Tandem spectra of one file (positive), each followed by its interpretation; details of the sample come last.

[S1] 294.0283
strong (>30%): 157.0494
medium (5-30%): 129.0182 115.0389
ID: Tentative formulas, best first: C9H12NO8S+ (75% of fragment height). If right, neutral C9H11NO8S, [M+H]+. Assuming C9H12NO8S+: assigned ions: 157.0494 C7H9O4+, 129.0182 C5H5O4+, 115.0389 C5H7O3+. Elutes at 7.9 min.

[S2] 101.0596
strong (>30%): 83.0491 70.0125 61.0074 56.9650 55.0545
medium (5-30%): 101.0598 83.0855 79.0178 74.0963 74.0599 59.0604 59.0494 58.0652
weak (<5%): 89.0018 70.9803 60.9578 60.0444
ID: Composition C5H9O2+; not identified further. Possibly formed in the source. Much of the strong signal is not assigned to this ion. Elutes at 7.9 min.

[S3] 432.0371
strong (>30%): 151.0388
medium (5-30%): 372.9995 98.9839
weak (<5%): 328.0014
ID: Tentative formulas, best first: C17H17NNaO7P2+ (90% of fragment height). Elutes at 8.0 min.

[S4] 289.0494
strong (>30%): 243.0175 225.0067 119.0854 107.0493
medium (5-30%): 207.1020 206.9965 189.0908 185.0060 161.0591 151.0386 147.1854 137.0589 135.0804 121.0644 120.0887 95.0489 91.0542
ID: By mass alone: 107.0493 C7H7O+, 91.0542 C7H7+. Elutes at 8.0 min.

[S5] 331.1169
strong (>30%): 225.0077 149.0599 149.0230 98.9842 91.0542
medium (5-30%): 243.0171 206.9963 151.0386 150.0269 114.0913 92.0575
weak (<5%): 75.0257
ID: Ion C18H19O6+, likely [M+H]+ of C18H18O6; structure open. Elutes at 8.0 min.
Assigned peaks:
m/z 91.0542 C7H7+
m/z 149.0230 C8H5O3+
m/z 149.0599 C9H9O2+
m/z 151.0386 C8H7O3+

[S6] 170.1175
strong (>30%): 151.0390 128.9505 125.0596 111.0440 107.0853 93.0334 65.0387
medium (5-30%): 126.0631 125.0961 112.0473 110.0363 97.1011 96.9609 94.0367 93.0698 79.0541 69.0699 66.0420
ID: Ion C9H16NO2+, likely [M+NH4]+ of C9H12O2; structure open. Elutes at 8.0 min.
Assigned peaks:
m/z 65.0387 C5H5+
m/z 69.0699 C5H9+
m/z 79.0541 C6H7+ (C3H9NO2 lost)
m/z 93.0334 C6H5O+ (C3H11NO lost)
m/z 93.0698 C7H9+ (C2H7NO2 lost)
m/z 97.1011 C7H13+ (C2H3NO2 lost)
m/z 107.0853 C8H11+ (CH5NO2 lost)
m/z 110.0363 C6H6O2+•
m/z 111.0440 C6H7O2+ (C3H9N lost)
m/z 125.0596 C7H9O2+ (C2H7N lost)
m/z 125.0961 C8H13O+ (CH3NO lost)

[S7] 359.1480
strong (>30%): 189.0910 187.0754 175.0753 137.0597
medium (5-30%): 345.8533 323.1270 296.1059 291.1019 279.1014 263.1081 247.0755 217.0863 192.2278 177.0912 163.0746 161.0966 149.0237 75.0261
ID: Tentatively pinoresinol, COc1cc(C2OCC3C(c4ccc(O)c(OC)c4)OCC23)ccc1O or a related isomer (C20H22O6, [M+H]+). Elutes at 8.1 min.
Assigned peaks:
m/z 137.0597 C8H9O2+
m/z 149.0237 C8H5O3+
m/z 161.0966 C11H13O+
m/z 163.0746 C10H11O2+
m/z 175.0753 C11H11O2+
m/z 177.0912 C11H13O2+
m/z 187.0754 C12H11O2+
m/z 189.0910 C12H13O2+
m/z 217.0863 C13H13O3+
m/z 247.0755 C17H11O2+
m/z 279.1014 C18H15O3+ (C2H8O3 lost)
m/z 291.1019 C19H15O3+ (CH8O3 lost)
m/z 323.1270 C20H19O4+ (2 H2O lost)
Possible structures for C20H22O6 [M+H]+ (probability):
pinoresinol, COc1cc(C2OCC3C(c4ccc(O)c(OC)c4)OCC23)ccc1O: 0.23
COc1cc(C2c3cc(O)c(OC)cc3CC3C(O)OCC23)ccc1O: 0.08
COc1ccc(C2OCC3C(c4ccc(OC)c(O)c4)OCC23)cc1O: 0.04
COc1ccc(C2OCC3C(c4ccc(O)c(OC)c4)OCC23)cc1O: 0.04
something else: 0.61

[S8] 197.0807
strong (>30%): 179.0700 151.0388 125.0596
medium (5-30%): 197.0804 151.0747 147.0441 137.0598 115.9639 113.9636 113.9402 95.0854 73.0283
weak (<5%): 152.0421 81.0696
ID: [M+H]+ of C10H12O4; best candidate, uncertain: beta-Hydroxypropiovanillone, COc1cc(C(=O)CCO)ccc1O. Elutes at 8.1 min.
Assigned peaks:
m/z 73.0283 C3H5O2+
m/z 81.0696 C6H9+
m/z 95.0854 C7H11+
m/z 125.0596 C7H9O2+ (C3H4O2 lost)
m/z 137.0598 C8H9O2+ (C2H4O2 lost)
m/z 147.0441 C9H7O2+ (CH6O2 lost)
m/z 151.0388 C8H7O3+ (C2H6O lost)
m/z 151.0747 C9H11O2+ (CH2O2 lost)
m/z 179.0700 C10H11O3+ (H2O lost)
m/z 197.0804 precursor
Possible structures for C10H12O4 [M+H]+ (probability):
beta-Hydroxypropiovanillone, COc1cc(C(=O)CCO)ccc1O: 0.64
2,4'-dihydroxy-3'-methoxypropiophenone, COc1cc(C(=O)C(C)O)ccc1O: 0.03
something else: 0.33

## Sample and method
Organisms in the study include: Aspergillaceae sp., Meruliaceae sp.
Mass spectrometer: Q Exactive Plus
Extract: 50/50 methanol/water
Material: unwetted wood shavings
Title: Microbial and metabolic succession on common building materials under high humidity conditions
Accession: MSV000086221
